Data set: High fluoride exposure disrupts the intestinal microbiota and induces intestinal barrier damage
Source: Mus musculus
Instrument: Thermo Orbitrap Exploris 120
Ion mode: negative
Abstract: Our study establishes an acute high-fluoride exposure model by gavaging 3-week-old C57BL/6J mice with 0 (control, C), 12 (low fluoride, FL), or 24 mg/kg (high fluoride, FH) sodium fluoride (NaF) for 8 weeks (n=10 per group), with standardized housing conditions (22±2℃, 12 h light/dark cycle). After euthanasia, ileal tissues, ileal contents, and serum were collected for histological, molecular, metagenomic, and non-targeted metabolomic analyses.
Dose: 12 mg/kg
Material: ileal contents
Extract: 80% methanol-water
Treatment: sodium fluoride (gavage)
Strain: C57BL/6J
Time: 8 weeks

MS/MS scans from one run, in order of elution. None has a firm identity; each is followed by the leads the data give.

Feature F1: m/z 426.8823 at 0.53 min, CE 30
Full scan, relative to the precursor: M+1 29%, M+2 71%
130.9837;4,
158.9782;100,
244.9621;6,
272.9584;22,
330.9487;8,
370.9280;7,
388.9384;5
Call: Likely inorganic or metal-containing ion. Confidence 0.65.

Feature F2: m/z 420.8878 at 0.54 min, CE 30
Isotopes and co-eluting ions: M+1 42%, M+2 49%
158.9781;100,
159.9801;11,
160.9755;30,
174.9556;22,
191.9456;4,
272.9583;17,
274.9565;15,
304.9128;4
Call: Likely inorganic or metal-containing ion. Confidence 0.80.

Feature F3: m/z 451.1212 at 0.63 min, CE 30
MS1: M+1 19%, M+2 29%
59.0139;6 C2H3O2-,
89.0243;16 C3H5O3-,
94.9248;28,
101.0243;10 C4H5O3-,
108.9017;5,
119.0345;13 C4H7O4-,
179.0557;17 C6H11O6-,
235.0811;8 C9H15O7-,
415.1447;100 C15H27O13- (loss of HCl),
451.1220;18 precursor
Call: Likely formula C15H28O13 ([M+Cl]-, ion C15H28ClO13-). A better scan would help confirm this. Confidence 0.89.

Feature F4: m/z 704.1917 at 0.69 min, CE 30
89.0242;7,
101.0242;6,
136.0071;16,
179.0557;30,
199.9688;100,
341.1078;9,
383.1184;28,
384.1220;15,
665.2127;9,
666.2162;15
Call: Small ions: 101.0242 C4H5O3-, 89.0242 C3H5O3-. No formula scored well. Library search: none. The spectrum may be mixed.

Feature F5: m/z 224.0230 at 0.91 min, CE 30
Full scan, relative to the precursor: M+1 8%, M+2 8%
124.0071;100 C2H6NO3S- (loss of C4H4O3),
224.0218;9 precursor
Call: Likely formula C6H11NO6S ([M-H]-, ion C6H10NO6S-). Confidence 0.82.
Candidates for C6H11NO6S [M-H]-, with the chance of each: 0.22 succinoyltaurine, O=C(O)CCC(=O)NCCS(=O)(=O)O; 0.78 something else

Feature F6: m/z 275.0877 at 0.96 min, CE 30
115.0509;12 C4H7N2O2- (loss of C6H8O5),
116.0351;13 C4H6NO3- (loss of C6H9NO4),
128.0350;15 C5H6NO3- (loss of C5H9NO4),
146.0456;17 C5H8NO4- (loss of C5H7NO3),
167.0822;100 C8H11N2O2- (loss of C2H4O5),
184.0486;42 C7H8N2O4-•,
211.0717;10 C9H11N2O4- (loss of CH2O2 + H2O),
216.0568;12,
231.0826;18,
260.0468;21
Call: Best ion formula, uncertain: C10H15N2O7-. Confidence 0.68. The spectrum may be mixed.

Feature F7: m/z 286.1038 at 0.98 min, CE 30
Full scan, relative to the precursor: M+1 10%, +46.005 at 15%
114.0561;14 C5H8NO2- (loss of C6H8N2O4),
154.0144;14 C6H4NO4- (loss of C5H12N2O2),
167.0452;13 C7H7N2O3- (loss of C4H9NO3),
171.0409;46 C6H7N2O4- (loss of C5H9NO2),
171.0773;100 C7H11N2O3- (loss of C4H5NO3),
198.0880;14 C8H12N3O3- (loss of C3H4O3),
242.0783;28 C9H12N3O5- (loss of C2H4O),
251.0666;25 C11H11N2O5- (loss of H2O + NH3),
268.0933;22 C11H14N3O5- (loss of H2O),
286.1043;20 precursor
Call: [M-H]- of C11H17N3O6; a weak lead is Asp-Gly-Pro, NC(CC(=O)O)C(=O)NCC(=O)N1CCCC1C(=O)O or something close to it. Confidence 0.65.
Candidates for C11H17N3O6 [M-H]-, with the chance of each: 0.65 Asp-Gly-Pro, NC(CC(=O)O)C(=O)NCC(=O)N1CCCC1C(=O)O; 0.35 something else

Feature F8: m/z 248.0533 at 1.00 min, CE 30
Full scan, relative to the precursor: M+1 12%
163.0399;4,
180.0661;100 C9H10NO3- (loss of CHNaO2),
202.0480;21 C9H9NNaO3- (loss of CH2O2)
Call: Best ion formula, uncertain: C10H11NNaO5-. This ion alone may not settle the call. Confidence 0.85.

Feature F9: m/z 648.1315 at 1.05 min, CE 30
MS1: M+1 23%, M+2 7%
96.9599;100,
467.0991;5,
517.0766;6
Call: Ranked ion formulas (unconfirmed): C28H30N3O11S2- (100% of fragment height). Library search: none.

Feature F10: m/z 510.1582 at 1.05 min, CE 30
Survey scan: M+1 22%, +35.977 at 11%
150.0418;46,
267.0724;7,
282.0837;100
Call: Ranked ion formulas (unconfirmed): C19H32N3O9S2- (83% of fragment height). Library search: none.

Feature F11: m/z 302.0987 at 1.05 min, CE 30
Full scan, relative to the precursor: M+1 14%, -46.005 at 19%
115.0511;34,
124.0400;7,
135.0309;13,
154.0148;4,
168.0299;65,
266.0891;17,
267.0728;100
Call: Ion formula C11H16N3O7-; adduct and structure open. Some main peaks are unassigned, so the spectrum may be mixed.

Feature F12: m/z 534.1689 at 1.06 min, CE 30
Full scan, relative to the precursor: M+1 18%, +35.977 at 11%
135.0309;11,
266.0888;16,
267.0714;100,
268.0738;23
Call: Small ions: 135.0309 C5H3N4O-. Ranked ion formulas (unconfirmed): C19H28N5O13- (100% of fragment height). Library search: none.

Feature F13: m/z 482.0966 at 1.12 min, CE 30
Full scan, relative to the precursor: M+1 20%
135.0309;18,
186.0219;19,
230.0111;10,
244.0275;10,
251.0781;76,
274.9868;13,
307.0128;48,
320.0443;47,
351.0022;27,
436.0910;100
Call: Mass differences fit CH2O2 to 436.0910, C6H10O5 to 320.0443. Small ions: 135.0309 C5H3N4O-. No formula scored well. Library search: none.

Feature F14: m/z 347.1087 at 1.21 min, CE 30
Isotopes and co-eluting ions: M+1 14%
89.0242;100 C3H5O3-,
115.0513;7 C4H7N2O2-,
162.9249;4,
168.0289;8 C7H6NO4- (loss of C6H13NO5),
169.0334;5,
220.9305;9,
248.8476;4,
257.0779;17 C10H13N2O6- (loss of C3H6O3),
308.9736;16,
310.9697;13
Call: Best ion formula, uncertain: C13H19N2O9-. Confidence 0.74.

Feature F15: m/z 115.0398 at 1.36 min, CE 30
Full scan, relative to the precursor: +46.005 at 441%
41.9985;11,
42.9085;8,
59.0139;21 C2H3O2- (loss of C3H4O),
71.0503;23 C4H7O- (loss of CO2),
74.0248;10,
115.0397;100 precursor
Call: Likely formula C5H8O3 ([M-H]-, ion C5H7O3-). Confidence 0.88.
Candidates for C5H8O3 [M-H]-, with the chance of each: 0.30 5-oxopentanoate, O=CCCCC(=O)O; 0.10 3-hydroxypent-2-enoic acid, CCC(O)=CC(=O)O; 0.06 3-Oxopentanoic acid, CCC(=O)CC(=O)O; 0.04 alpha-Ketoisovaleric acid, CC(C)C(=O)C(=O)O; 0.50 something else
